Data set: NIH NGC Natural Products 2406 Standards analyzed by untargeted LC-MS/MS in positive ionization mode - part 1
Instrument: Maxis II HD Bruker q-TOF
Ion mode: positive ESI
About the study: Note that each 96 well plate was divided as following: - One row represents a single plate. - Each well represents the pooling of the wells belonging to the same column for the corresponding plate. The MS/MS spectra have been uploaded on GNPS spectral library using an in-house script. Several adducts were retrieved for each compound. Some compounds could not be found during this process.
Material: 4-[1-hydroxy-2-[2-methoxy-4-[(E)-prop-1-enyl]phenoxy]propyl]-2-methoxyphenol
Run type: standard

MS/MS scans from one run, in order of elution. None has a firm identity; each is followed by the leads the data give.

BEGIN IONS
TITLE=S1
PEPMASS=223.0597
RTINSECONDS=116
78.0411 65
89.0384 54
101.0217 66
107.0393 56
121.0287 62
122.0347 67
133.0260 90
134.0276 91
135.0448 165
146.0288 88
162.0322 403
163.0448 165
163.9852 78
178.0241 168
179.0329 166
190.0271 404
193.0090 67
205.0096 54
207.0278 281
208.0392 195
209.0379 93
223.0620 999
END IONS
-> Tentatively Fraxidin, COc1cc2ccc(=O)oc2c(O)c1OC or a related isomer (C11H10O5, [M+H]+). (p = 0.58).
Peaks:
89.0384 C7H5+
101.0217 C4H5O3+
121.0287 C7H5O2+
135.0448 C8H7O2+
179.0329 C9H7O4+
207.0278 C10H7O5+
223.0620 precursor
Possible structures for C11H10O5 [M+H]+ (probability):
Fraxidin, COc1cc2ccc(=O)oc2c(O)c1OC 28%
7-hydroxy-4,8-dimethoxychromen-2-one, COc1cc(=O)oc2c(OC)c(O)ccc12 9%
Leptodactylone, COc1cc(OC)c2ccc(=O)oc2c1O 7%
other 56%

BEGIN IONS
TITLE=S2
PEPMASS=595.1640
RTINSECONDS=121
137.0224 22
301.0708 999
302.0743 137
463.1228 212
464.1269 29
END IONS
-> Composition C27H31O15+; not identified further. This scan alone may not settle the call. (p = 0.93).
Peaks:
301.0708 C16H13O6+
463.1228 C22H23O11+

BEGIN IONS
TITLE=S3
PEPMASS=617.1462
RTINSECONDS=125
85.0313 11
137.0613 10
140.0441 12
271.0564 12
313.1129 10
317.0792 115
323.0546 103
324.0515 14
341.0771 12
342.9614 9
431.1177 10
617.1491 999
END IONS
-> Ion C27H30NaO15+, likely [M+Na]+ of C27H30O15; structure open. (p = 0.87).
Peaks:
137.0613 C8H9O2+
313.1129 C11H21O10+
341.0771 C20H14NaO4+
617.1491 precursor
Possible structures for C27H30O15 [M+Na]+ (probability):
COc1cc(OC2OC(COC3OCC(O)C(O)C3O)C(O)C(O)C2O)c2c(-c3ccc(O)c(O)c3)cc(=O)oc2c1 18%
3'-Methoxyapiin, COc1cc(-c2cc(=O)c3c(O)cc(OC4OC(CO)C(O)C(O)C4OC4OCC(O)(CO)C4O)cc3o2)ccc1O 6%
COc1cc(OC2OC(COC3OCC(O)(CO)C3O)C(O)C(O)C2O)c2c(-c3ccc(O)c(O)c3)cc(=O)oc2c1 5%
Tectorigenin 7-O-xylosylglucoside, COc1c(OC2OC(COC3OCC(O)C(O)C3O)C(O)C(O)C2O)cc2occ(-c3ccc(O)cc3)c(=O)c2c1O 4%
other 67%

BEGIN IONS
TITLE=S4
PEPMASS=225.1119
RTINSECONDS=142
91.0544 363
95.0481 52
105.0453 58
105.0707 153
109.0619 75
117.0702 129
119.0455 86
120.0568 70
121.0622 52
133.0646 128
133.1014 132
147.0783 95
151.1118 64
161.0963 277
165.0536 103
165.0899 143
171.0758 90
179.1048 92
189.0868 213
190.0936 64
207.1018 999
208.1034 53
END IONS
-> Tentatively CCC=Cc1oc(O)c2c1CCC(O)C2O or a related isomer (C12H16O4, [M+H]+). (p = 0.53).
Peaks:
91.0544 C7H7+
95.0481 C6H7O+
105.0707 C8H9+
117.0702 C9H9+
133.0646 C9H9O+
133.1014 C10H13+
151.1118 C10H15O+
161.0963 C11H13O+
165.0536 C9H9O3+
165.0899 C10H13O2+
179.1048 C11H15O2+
207.1018 C12H15O3+
Possible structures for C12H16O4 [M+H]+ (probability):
CCC=Cc1oc(O)c2c1CCC(O)C2O 44%
other 56%

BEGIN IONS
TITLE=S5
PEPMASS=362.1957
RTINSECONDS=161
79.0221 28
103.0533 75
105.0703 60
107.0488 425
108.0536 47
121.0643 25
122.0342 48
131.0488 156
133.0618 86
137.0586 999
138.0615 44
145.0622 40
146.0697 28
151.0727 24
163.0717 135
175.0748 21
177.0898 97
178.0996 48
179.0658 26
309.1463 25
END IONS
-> [M+NH4]+ of C20H24O5; best candidate, uncertain: COc1cc(CCC(O)CC(=O)CCc2ccc(O)cc2)ccc1O. (p = 0.61).
Peaks:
103.0533 C8H7+
105.0703 C8H9+
107.0488 C7H7O+
131.0488 C9H7O+
137.0586 C8H9O2+
177.0898 C11H13O2+
Possible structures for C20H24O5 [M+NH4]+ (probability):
COc1cc(CCC(O)CC(=O)CCc2ccc(O)cc2)ccc1O 61%
other 39%

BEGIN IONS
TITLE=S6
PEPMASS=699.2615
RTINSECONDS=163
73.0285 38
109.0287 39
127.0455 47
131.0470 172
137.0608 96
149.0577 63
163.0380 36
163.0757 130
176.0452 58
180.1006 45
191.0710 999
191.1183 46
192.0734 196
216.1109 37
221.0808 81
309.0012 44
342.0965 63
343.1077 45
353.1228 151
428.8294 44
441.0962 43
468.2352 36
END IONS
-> Likely COc1ccc(C=CC(=O)OCC2OC(OC(CCc3ccc(O)c(O)c3)CC(=O)CCc3ccc(O)c(O)c3)C(O)C(O)C2O)cc1OC or a close isomer (C36H42O14, [M+H]+). Likely class: Diarylheptanoids. (p = 0.76).
Peaks:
137.0608 C8H9O2+
163.0757 C10H11O2+
191.0710 C11H11O3+
221.0808 C12H13O4+
343.1077 C26H15O+
353.1228 C17H21O8+
Possible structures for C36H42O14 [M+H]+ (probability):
COc1ccc(C=CC(=O)OCC2OC(OC(CCc3ccc(O)c(O)c3)CC(=O)CCc3ccc(O)c(O)c3)C(O)C(O)C2O)cc1OC 44%
other 56%

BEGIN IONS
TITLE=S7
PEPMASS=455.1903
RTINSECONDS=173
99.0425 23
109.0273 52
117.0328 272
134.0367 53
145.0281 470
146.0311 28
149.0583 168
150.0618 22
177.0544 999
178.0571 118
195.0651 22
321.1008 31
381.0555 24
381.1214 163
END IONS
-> Ion C22H31O10+, likely [M+H]+ of C22H30O10; structure open. Likely class: Cinnamic acids and derivatives. (p = 0.89).
Peaks:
109.0273 C6H5O2+
117.0328 C8H5O+
145.0281 C9H5O2+
149.0583 C9H9O2+
177.0544 C10H9O3+
381.1214 C18H21O9+
Possible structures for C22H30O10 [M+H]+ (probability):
COc1cc(C=CC(=O)OCC2OC(OC3CCCCC3O)C(O)C(O)C2O)ccc1O (in silico) 17%
other 83%

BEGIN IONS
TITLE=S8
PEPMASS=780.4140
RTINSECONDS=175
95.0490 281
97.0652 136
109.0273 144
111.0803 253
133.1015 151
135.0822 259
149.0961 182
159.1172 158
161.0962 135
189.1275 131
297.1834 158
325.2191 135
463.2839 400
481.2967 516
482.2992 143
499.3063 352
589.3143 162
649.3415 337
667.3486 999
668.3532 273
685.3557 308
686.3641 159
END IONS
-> Best ion formula, uncertain: C40H62NO14+. (p = 0.53).
Peaks:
95.0490 C6H7O+
97.0652 C6H9O+
109.0273 C6H5O2+
111.0803 C7H11O+
133.1015 C10H13+
135.0822 C9H11O+
149.0961 C10H13O+
159.1172 C12H15+
161.0962 C11H13O+
189.1275 C13H17O+
297.1834 C20H25O2+
463.2839 C30H39O4+
667.3486 C38H51O10+
685.3557 C38H53O11+
